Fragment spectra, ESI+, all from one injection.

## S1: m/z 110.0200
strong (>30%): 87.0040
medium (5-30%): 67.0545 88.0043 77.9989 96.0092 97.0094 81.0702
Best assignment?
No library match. No confident formula. RT 5.5 min.

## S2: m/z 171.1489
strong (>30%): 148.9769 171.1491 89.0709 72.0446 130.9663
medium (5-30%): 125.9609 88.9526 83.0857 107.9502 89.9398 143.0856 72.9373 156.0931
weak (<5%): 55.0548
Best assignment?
Tentative composition C9H19N2O+. RT 5.5 min.

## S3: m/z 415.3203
strong (>30%): 397.2674 415.3247 [precursor] 397.3129 81.0701 [C6H9+] 159.1169 [C12H15+] 121.1014 [C9H13+] 95.0855 [C7H11+] 109.1013 [C8H13+] 147.1167 [C11H15+]
medium (5-30%): 107.0854 [C8H11+] 133.1015 [C10H13+] 379.2597 93.0703 [C7H9+] 135.1173 [C10H15+]
Identity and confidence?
Ion formula C27H43O3+; adduct and structure open. RT 5.3 min.

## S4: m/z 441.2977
strong (>30%): 149.0962 [C10H13O+] 441.2971 [precursor]
medium (5-30%): 109.1012 [C8H13+] 165.0910 [C10H13O2+] 81.0701 [C6H9+] 121.1013 [C9H13+] 95.0855 [C7H11+] 159.1167 [C12H15+] 123.1167 [C9H15+] 69.0702 [C5H9+] 423.3282 189.1270 [C13H17O+] 135.1172 [C10H15+] 133.1012 [C10H13+]
Which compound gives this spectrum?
[M+Na]+ of C26H42O4; best candidate, uncertain: Maxacalcitol, C=C1C(=CC=C2CCCC3(C)C2CCC3C(C)OCCC(C)(C)O)CC(O)CC1O. RT 5.4 min.
Possible structures for C26H42O4 [M+Na]+ (probability): Maxacalcitol, C=C1C(=CC=C2CCCC3(C)C2CCC3C(C)OCCC(C)(C)O)CC(O)CC1O (57%); CCC1C(=O)C2C3CCC(C(C)CCC(=O)O)C3(C)CCC2C2(C)CCC(O)CC12 (9%); C=C1C(=CC=C2CCCC3(C)C2CCC3C(C)COCC(C)(C)O)CC(O)CC1O (5%); CC1OC(O)C2C1C(O)CC1C3(C)CCC4C(C)(C)CCCC4(C)C3CC(=O)C21C (4%); none of these (25%)

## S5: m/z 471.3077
strong (>30%): 471.3057 [precursor]
medium (5-30%): 453.3002 80.9481 121.1010 [C9H13+] 173.1330 [C13H17+]
weak (<5%): 109.1010 [C8H13+] 159.1169 [C12H15+] 435.2452 81.0700 [C6H9+] 149.0963 [C10H13O+] 95.0854 [C7H11+] 119.0853 [C9H11+] 147.1169 [C11H15+] 145.1016 [C11H13+]
What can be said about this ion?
Ion C27H44NaO5+, likely [M+Na]+ of C27H44O5; structure open. A better scan would help confirm this. RT 5.4 min.
Possible structures for C27H44O5 [M+Na]+ (probability): 2-Deoxyecdysone, CC(C(O)CCC(C)(C)O)C1CCC2(O)C3=CC(=O)C4CC(O)CCC4(C)C3CCC12C (13%); none of these (87%)

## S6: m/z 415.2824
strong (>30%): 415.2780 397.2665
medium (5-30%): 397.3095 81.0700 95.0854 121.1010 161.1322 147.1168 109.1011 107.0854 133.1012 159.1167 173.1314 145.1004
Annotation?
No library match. No confident formula. By mass alone: 161.1322 C12H17+, 159.1167 C12H15+, 147.1168 C11H15+, 133.1012 C10H13+, 121.1010 C9H13+, 109.1011 C8H13+, 107.0854 C8H11+, 95.0854 C7H11+, 81.0700 C6H9+. RT 5.3 min.

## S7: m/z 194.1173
strong (>30%): 194.1174 [precursor] 135.0439 [C8H7O2+ (C3H9N lost)]
medium (5-30%): 58.0656 [C3H8N+] 71.9521 112.9784 107.0491 [C7H7O+ (C4H9NO lost)]
weak (<5%): 130.9886 111.9680 147.1168 135.1163 [C10H15+ (CHNO2 lost)] 148.9769 81.0699 [C6H9+]
What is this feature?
Ion C11H16NO2+, likely [M]+ of C11H16NO2; structure open. RT 5.3 min.
Possible structures for C11H16NO2 [M]+ (probability): (4-carboxyphenyl)methyl-trimethylazanium, C[N+](C)(C)Cc1ccc(C(=O)O)cc1 (48%); (3-carboxyphenyl)methyl-trimethylazanium, C[N+](C)(C)Cc1cccc(C(=O)O)c1 (3%); none of these (49%)

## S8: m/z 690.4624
strong (>30%): 171.1379 [C10H19O2+]
medium (5-30%): 89.0597 [C4H9O2+] 133.0859 [C6H13O3+]
weak (<5%): 172.1413
What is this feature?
[M+NH4]+ of C32H64O14, probably CCCCCCCC(=O)OCCOCCOCCOCCOCCOCCOCCOCCOCCOCCOCCOCCO. Likely class: Fatty Acyls. RT 5.3 min.
Possible structures for C32H64O14 [M+NH4]+ (probability): CCCCCCCC(=O)OCCOCCOCCOCCOCCOCCOCCOCCOCCOCCOCCOCCO (76%); none of these (24%)

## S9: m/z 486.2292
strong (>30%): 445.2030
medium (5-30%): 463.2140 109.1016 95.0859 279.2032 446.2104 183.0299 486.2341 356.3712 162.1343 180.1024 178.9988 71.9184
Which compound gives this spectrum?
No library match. No confident formula. By mass alone: 109.1016 C8H13+, 95.0859 C7H11+. RT 5.4 min.

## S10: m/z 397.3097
strong (>30%): 397.3104 [precursor] 272.1277 80.9480
medium (5-30%): 107.0854 [C8H11+] 109.1014 [C8H13+] 81.0701 [C6H9+] 255.2108 [C19H27+] 379.2246 159.1172 [C12H15+] 147.1174 [C11H15+] 105.0701 [C8H9+] 357.2038 95.0856 [C7H11+] 157.1015 [C12H13+]
Best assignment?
Ion formula C27H41O2+; adduct and structure open. RT 5.3 min.

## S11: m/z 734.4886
strong (>30%): 171.1379 [C10H19O2+]
medium (5-30%): 89.0597 [C4H9O2+] 133.0859 [C6H13O3+]
weak (<5%): 172.1412 57.0703 [C4H9+]
Best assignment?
[M+NH4]+ of C34H68O15, probably CCCCCCCC(=O)OCCOCCOCCOCCOCCOCCOCCOCCOCCOCCOCCOCCOCCO. RT 5.3 min.
Possible structures for C34H68O15 [M+NH4]+ (probability): CCCCCCCC(=O)OCCOCCOCCOCCOCCOCCOCCOCCOCCOCCOCCOCCOCCO (73%); CCCCC(CC)C(=O)OCCOCCOCCOCCOCCOCCOCCOCCOCCOCCOCCOCCOCCO (4%); none of these (23%)

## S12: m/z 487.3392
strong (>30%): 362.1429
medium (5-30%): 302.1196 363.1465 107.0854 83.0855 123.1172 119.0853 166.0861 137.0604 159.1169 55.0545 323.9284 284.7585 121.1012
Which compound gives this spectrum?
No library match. No confident formula. By mass alone: 159.1169 C12H15+, 123.1172 C9H15+, 121.1012 C9H13+, 119.0853 C9H11+, 107.0854 C8H11+, 83.0855 C6H11+, 55.0545 C4H7+. RT 5.5 min.

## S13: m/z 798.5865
strong (>30%): 391.2843 [C24H39O4+] 373.2734 [C24H37O3+] 355.2636 [C24H35O2+] 309.2570 [C23H33+]
medium (5-30%): 337.2527 [C24H33O+] 145.1015 [C11H13+] 374.2780 392.2888 356.2663
What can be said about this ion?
Likely 12-Ketolithocholic acid, CC(CCC(=O)O)C1CCC2C3CCC4CC(O)CCC4(C)C3CC(=O)C12C or a close isomer (C24H38O4, [2M+NH4]+). Another ion of the same compound would help confirm this. RT 5.4 min.

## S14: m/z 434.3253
strong (>30%): 95.0856 [C7H11+] 81.0700 [C6H9+] 397.3096 93.0697 [C7H9+] 121.1014 [C9H13+] 147.1164 [C11H15+] 197.1312
Best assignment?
Tentative composition C26H44NO4+. RT 5.5 min.

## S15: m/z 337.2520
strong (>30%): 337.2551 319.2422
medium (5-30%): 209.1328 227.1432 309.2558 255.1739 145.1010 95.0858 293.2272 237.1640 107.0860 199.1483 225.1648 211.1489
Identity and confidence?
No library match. Candidate ion formulas, none certain: C24H33O+ 0.95. Under C24H33O+: main product ions: 319.2422 C24H31+, 293.2272 C22H29+, 255.1739 C18H23O+, 237.1640 C18H21+, 227.1432 C16H19O+, 211.1489 C16H19+, 209.1328 C16H17+, 199.1483 C15H19+, 145.1010 C11H13+, 107.0860 C8H11+, 95.0858 C7H11+. Precursor loses H2O to 319.2422. RT 5.5 min.

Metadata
Source: Rattus norvegicus
Acquired on: Q Exactive
Preparation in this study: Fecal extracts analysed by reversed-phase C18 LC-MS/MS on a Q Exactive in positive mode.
Sample: treatment: prebiotic diet; setting: chronic disruption of rhythms; material: feces
Data set: ONR Primary - Rat - fecal
